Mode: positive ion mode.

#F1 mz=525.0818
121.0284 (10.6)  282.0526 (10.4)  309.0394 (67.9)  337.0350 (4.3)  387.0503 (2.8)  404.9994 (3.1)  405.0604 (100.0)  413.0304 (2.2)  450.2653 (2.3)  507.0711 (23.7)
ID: Likely formula C29H16O10 ([M+H]+, ion C29H17O10+). Retention time: 747 s.

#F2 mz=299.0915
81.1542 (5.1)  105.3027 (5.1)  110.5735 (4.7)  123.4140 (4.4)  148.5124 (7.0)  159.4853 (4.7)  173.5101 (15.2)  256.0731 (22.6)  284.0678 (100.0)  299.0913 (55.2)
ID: Likely formula C17H14O5 ([M+H]+, ion C17H15O5+). Likely class: Flavonoids. Retention time: 749 s.
Peaks: m/z 256.0731 C15H12O4+•; m/z 284.0678 C16H12O5+•; m/z 299.0913 C17H15O5+ precursor
Chance of each structure for C17H14O5 [M+H]+: 12% Apigenin dimethyl ether, COc1ccc(-c2cc(=O)c3c(O)cc(OC)cc3o2)cc1; 88% something else

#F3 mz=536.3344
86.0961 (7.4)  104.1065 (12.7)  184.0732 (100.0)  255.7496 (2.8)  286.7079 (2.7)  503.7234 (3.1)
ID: Likely formula C26H50NO8P ([M+H]+, ion C26H51NO8P+). Likely class: Glycerophospholipids. Retention time: 754 s.
Peaks: m/z 86.0961 C5H12N+; m/z 104.1065 C5H14NO+; m/z 184.0732 C5H15NO4P+

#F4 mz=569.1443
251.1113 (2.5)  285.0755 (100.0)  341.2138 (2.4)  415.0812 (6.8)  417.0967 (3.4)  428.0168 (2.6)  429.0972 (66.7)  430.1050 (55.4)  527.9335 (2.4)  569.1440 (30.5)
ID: Ion formula probably C32H25O10+. Retention time: 754 s.

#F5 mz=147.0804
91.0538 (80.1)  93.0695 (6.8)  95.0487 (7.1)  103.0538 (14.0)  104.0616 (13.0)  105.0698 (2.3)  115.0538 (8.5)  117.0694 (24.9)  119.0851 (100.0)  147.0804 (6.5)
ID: Tentatively 2,4,6-trimethylbenzoic acid, Cc1cc(C)c(C(=O)O)c(C)c1 (C10H12O2, [M+H-H2O]+). Likely class: Benzene and substituted derivatives. Retention time: 755 s.
Peaks: m/z 91.0538 C7H7+ (loss of C3H4O); m/z 93.0695 C7H9+ (loss of C3H2O); m/z 95.0487 C6H7O+ (loss of C4H4); m/z 103.0538 C8H7+ (loss of C2H4O); m/z 104.0616 C8H8+•; m/z 115.0538 C9H7+ (loss of CH4O); m/z 117.0694 C9H9+ (loss of CH2O); m/z 119.0851 C9H11+ (loss of CO); m/z 147.0804 C10H11O+ precursor
Chance of each structure for C10H12O2 [M+H-H2O]+: 53% 2,4,6-trimethylbenzoic acid, Cc1cc(C)c(C(=O)O)c(C)c1; 47% something else

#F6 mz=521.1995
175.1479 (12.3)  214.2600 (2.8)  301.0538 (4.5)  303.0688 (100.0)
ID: Ion formula probably C24H34NaO11+. This ion alone may not settle the call. Retention time: 757 s.

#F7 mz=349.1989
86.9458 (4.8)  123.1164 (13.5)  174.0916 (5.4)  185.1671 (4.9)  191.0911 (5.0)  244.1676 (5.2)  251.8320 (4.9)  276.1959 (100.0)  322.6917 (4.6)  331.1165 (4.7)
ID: The ion is C18H30NaO5+. This ion alone may not settle the call. Retention time: 759 s.

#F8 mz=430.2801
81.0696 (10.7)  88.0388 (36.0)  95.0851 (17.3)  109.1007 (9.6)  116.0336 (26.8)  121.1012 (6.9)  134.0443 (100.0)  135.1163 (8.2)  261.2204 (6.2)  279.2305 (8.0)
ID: [M+H]+ of C22H39NO7; a weak lead is 2-(17-carboxyheptadecanoylamino)butanedioic acid, O=C(O)CCCCCCCCCCCCCCCCC(=O)NC(CC(=O)O)C(=O)O or something close to it. Likely class: Carboxylic acids and derivatives. Retention time: 763 s.
Peaks: m/z 81.0696 C6H9+; m/z 88.0388 C3H6NO2+; m/z 95.0851 C7H11+; m/z 109.1007 C8H13+; m/z 116.0336 C4H6NO3+; m/z 121.1012 C9H13+; m/z 134.0443 C4H8NO4+; m/z 135.1163 C10H15+; m/z 261.2204 C18H29O+; m/z 279.2305 C18H31O2+
Chance of each structure for C22H39NO7 [M+H]+: 10% 2-(17-carboxyheptadecanoylamino)butanedioic acid, O=C(O)CCCCCCCCCCCCCCCCC(=O)NC(CC(=O)O)C(=O)O; 4% O=C(O)CC(NC(=O)CCCCCCCC1OC1CCCCCCCCO)C(=O)O (in silico); 86% something else

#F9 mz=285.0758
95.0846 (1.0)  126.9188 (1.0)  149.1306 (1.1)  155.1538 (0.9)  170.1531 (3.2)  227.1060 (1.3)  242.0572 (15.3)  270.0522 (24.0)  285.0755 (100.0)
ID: [M+H]+ of C16H12O5; a weak lead is Acacetin, COc1ccc(-c2cc(=O)c3c(O)cc(O)cc3o2)cc1 or something close to it. Retention time: 765 s.
Peaks: m/z 242.0572 C14H10O4+•; m/z 270.0522 C15H10O5+•; m/z 285.0755 C16H13O5+ precursor
Chance of each structure for C16H12O5 [M+H]+: 20% Acacetin, COc1ccc(-c2cc(=O)c3c(O)cc(O)cc3o2)cc1; 8% Genkwanin, COc1cc(O)c2c(=O)cc(-c3ccc(O)cc3)oc2c1; 72% something else

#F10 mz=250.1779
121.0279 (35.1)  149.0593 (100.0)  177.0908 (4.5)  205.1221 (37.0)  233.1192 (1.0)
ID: The ion is C13H25NNaO2+. This ion alone may not settle the call. Much of the strong signal is not assigned to this ion. Retention time: 773 s.

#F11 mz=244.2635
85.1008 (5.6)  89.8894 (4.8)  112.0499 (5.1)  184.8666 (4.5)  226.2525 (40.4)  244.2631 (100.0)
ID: Likely formula C15H33NO ([M+H]+, ion C15H34NO+). Retention time: 774 s.
Peaks: m/z 85.1008 C6H13+; m/z 226.2525 C15H32N+ (loss of H2O); m/z 244.2631 C15H34NO+ precursor

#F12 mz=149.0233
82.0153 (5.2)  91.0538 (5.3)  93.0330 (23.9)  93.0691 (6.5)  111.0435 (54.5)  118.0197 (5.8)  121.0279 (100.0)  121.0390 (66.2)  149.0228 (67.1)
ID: The ion is C8H5O3+. This scan alone may not settle the call. Retention time: 775 s.
Peaks: m/z 93.0330 C6H5O+ (loss of C2O2); m/z 121.0279 C7H5O2+ (loss of CO); m/z 149.0228 C8H5O3+ precursor

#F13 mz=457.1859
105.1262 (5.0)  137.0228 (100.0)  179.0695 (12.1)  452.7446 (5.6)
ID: Ion formula probably C25H29O8+. Retention time: 778 s.
Peaks: m/z 137.0228 C7H5O3+; m/z 179.0695 C10H11O3+

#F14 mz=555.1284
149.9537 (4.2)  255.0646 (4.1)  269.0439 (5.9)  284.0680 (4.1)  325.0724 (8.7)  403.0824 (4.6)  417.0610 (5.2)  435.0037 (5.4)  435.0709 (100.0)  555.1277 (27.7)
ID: The ion is C31H23O10+. Retention time: 781 s.

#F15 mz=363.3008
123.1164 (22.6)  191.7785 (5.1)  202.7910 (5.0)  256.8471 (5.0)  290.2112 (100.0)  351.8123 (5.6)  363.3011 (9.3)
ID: Ion formula probably C22H39N2O2+. Retention time: 785 s.
Peaks: m/z 123.1164 C9H15+; m/z 290.2112 C18H28NO2+ (loss of C4H11N); m/z 363.3011 C22H39N2O2+ precursor
Chance of each structure for C22H38N2O2 [M+H]+: 27% CCOC(=O)C(CCN(CC)CC)(CCN(CC)CC)c1ccccc1; 73% something else

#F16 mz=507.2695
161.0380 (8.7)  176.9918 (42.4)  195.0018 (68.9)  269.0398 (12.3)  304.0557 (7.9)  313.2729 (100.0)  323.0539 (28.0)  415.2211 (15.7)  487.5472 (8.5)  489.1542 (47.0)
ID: Probably LPG 16:0, C22H45O9P, as [M+Na]+. Retention time: 787 s.
Peaks: m/z 176.9918 C3H7NaO5P+; m/z 195.0018 C3H9NaO6P+; m/z 313.2729 C19H37O3+; m/z 415.2211 C19H37NaO6P+ (loss of C3H8O3)

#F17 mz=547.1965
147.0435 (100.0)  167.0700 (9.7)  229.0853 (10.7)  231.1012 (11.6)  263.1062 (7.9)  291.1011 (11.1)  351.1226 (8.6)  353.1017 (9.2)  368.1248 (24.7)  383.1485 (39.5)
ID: Likely formula C31H30O9 ([M+H]+, ion C31H31O9+). Retention time: 792 s.
Peaks: m/z 147.0435 C9H7O2+; m/z 167.0700 C9H11O3+; m/z 229.0853 C14H13O3+; m/z 231.1012 C14H15O3+; m/z 263.1062 C18H15O2+; m/z 291.1011 C19H15O3+; m/z 353.1017 C20H17O6+; m/z 368.1248 C21H20O6+•; m/z 383.1485 C22H23O6+

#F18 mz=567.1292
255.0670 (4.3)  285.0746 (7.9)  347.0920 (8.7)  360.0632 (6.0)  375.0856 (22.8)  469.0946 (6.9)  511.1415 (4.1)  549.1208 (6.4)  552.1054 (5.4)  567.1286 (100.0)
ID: Likely formula C32H22O10 ([M+H]+, ion C32H23O10+). Retention time: 801 s.

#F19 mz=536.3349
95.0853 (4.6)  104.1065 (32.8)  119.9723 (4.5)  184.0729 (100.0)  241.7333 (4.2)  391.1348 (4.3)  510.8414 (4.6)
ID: Likely formula C26H50NO8P ([M+H]+, ion C26H51NO8P+). Likely class: Glycerophospholipids. This scan alone may not settle the call. Retention time: 802 s.
Peaks: m/z 95.0853 C7H11+; m/z 104.1065 C5H14NO+; m/z 184.0729 C5H15NO4P+

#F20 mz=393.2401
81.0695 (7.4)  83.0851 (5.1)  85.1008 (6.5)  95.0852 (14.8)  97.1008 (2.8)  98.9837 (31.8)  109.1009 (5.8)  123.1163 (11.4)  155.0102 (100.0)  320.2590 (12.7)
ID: The ion is C19H38O6P+. Retention time: 804 s.
Peaks: m/z 81.0695 C6H9+; m/z 83.0851 C6H11+; m/z 85.1008 C6H13+; m/z 95.0852 C7H11+; m/z 98.9837 H4O4P+; m/z 109.1009 C8H13+; m/z 123.1163 C9H15+; m/z 155.0102 C3H8O5P+

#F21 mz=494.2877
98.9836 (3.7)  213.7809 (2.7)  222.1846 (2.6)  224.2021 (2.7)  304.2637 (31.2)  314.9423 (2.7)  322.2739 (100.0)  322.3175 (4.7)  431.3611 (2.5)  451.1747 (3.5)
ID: Ion formula probably C23H45NO8P+. Retention time: 807 s.
Peaks: m/z 322.2739 C20H36NO2+

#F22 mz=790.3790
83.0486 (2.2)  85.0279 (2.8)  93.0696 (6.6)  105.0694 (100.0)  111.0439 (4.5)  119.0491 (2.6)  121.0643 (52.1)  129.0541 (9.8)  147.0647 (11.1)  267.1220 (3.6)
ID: Ion formula probably C44H56NO12+. This ion alone may not settle the call. Retention time: 812 s.
Peaks: m/z 93.0696 C7H9+; m/z 105.0694 C8H9+; m/z 111.0439 C6H7O2+; m/z 121.0643 C8H9O+; m/z 129.0541 C6H9O3+; m/z 147.0647 C6H11O4+

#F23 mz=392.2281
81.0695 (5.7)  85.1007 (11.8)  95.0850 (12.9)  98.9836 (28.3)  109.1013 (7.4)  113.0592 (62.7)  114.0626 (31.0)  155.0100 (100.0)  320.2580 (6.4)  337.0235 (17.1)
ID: Ion formula probably C18H34NO8+. This ion alone may not settle the call. Much of the strong signal is not assigned to this ion. Retention time: 814 s.

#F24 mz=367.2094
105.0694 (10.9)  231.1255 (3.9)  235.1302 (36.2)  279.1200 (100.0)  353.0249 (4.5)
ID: Ion formula probably C18H32NaO6+. This scan alone may not settle the call. Retention time: 815 s.
Peaks: m/z 105.0694 C8H9+; m/z 235.1302 C12H20NaO3+; m/z 279.1200 C13H20NaO5+ (loss of C5H12O)

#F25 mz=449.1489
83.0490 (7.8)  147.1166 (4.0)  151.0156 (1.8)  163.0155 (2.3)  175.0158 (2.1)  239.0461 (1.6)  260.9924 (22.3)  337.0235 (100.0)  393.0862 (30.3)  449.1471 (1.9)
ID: Likely formula C19H30O8P2 ([M+H]+, ion C19H31O8P2+). Retention time: 816 s.
Peaks: m/z 83.0490 C5H7O+; m/z 260.9924 C5H11O8P2+; m/z 337.0235 C11H15O8P2+; m/z 449.1471 C19H31O8P2+ precursor
Chance of each structure for C19H30O8P2 [M+H]+: 51% CC(C)(C)c1ccc(OP2(=O)OCC3(COP(=O)(O)OC3)CO2)c(C(C)(C)C)c1; 49% something else

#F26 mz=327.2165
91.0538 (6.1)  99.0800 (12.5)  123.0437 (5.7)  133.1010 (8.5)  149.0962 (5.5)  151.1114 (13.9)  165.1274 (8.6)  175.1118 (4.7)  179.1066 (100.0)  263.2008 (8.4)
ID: Likely formula C18H30O5 ([M+H]+, ion C18H31O5+). Retention time: 822 s.
Peaks: m/z 91.0538 C7H7+; m/z 99.0800 C6H11O+; m/z 123.0437 C7H7O2+; m/z 133.1010 C10H13+; m/z 149.0962 C10H13O+; m/z 151.1114 C10H15O+; m/z 165.1274 C11H17O+; m/z 175.1118 C12H15O+; m/z 179.1066 C11H15O2+

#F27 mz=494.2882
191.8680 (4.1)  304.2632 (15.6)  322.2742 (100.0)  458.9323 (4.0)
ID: Ion formula probably C23H45NO8P+. This ion alone may not settle the call. Retention time: 829 s.

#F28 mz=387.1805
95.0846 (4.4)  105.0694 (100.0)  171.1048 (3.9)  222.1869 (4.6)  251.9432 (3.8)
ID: Likely formula C22H26O6 ([M+H]+, ion C22H27O6+). Retention time: 830 s.
Peaks: m/z 95.0846 C7H11+; m/z 105.0694 C8H9+
Chance of each structure for C22H26O6 [M+H]+: 48% Cc1ccc(C2OC3COC(c4ccc(C)cc4)OC3C(C(O)CO)O2)cc1; 52% something else

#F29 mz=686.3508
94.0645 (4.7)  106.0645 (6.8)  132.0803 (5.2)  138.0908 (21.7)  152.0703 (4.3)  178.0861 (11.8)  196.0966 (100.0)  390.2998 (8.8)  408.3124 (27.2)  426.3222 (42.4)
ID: Low-mass fragments fit 138.0908 C8H12NO+, 132.0803 C9H10N+, 106.0645 C7H8N+. Retention time: 831 s.

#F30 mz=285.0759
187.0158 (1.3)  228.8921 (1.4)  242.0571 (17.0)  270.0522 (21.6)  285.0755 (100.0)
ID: [M+H]+ of C16H12O5; a weak lead is Acacetin, COc1ccc(-c2cc(=O)c3c(O)cc(O)cc3o2)cc1 or something close to it. Retention time: 832 s.
Peaks: m/z 242.0571 C14H10O4+•; m/z 270.0522 C15H10O5+•; m/z 285.0755 C16H13O5+ precursor
Chance of each structure for C16H12O5 [M+H]+: 21% Acacetin, COc1ccc(-c2cc(=O)c3c(O)cc(O)cc3o2)cc1; 8% Genkwanin, COc1cc(O)c2c(=O)cc(-c3ccc(O)cc3)oc2c1; 71% something else

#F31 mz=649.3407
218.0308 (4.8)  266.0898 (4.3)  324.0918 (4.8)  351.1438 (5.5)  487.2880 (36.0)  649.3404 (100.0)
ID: Unknown. Retention time: 836 s.

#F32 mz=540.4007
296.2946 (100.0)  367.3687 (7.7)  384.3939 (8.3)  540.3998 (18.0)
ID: Ion formula probably C29H54N3O6+. Retention time: 837 s.
Peaks: m/z 296.2946 C19H38NO+; m/z 384.3939 C23H50N3O+; m/z 540.3998 C29H54N3O6+ precursor

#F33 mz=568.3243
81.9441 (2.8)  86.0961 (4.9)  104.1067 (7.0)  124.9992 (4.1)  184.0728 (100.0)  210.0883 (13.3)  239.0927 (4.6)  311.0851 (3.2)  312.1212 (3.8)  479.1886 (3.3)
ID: Tentatively the lipid PC 18:1;O2 (C26H50NO10P, [M+H]+). Retention time: 842 s.
Peaks: m/z 86.0961 C5H12N+; m/z 104.1067 C5H14NO+; m/z 124.9992 C2H6O4P+; m/z 184.0728 C5H15NO4P+; m/z 210.0883 C7H17NO4P+

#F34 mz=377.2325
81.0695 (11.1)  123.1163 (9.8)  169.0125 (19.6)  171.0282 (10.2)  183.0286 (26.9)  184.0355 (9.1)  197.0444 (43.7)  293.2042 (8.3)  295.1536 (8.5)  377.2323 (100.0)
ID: Ion formula probably C22H33O5+. This ion alone may not settle the call. Retention time: 843 s.
Peaks: m/z 81.0695 C6H9+; m/z 123.1163 C9H15+; m/z 169.0125 C7H5O5+; m/z 171.0282 C7H7O5+; m/z 183.0286 C8H7O5+; m/z 184.0355 C8H8O5+•; m/z 197.0444 C9H9O5+; m/z 295.1536 C16H23O5+ (loss of C6H10); m/z 377.2323 C22H33O5+ precursor

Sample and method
Sample origin: Sorghum bicolor
Mass spectrometer: Orbitrap Fusion
Study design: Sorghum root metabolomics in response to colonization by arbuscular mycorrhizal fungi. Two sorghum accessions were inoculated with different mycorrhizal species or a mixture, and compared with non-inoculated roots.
This injection: material: root; method: HSS T3 reversed-phase LC, positive ESI, Orbitrap Fusion; strain: accession PI29
Project: Sorghum Root Metabolomics
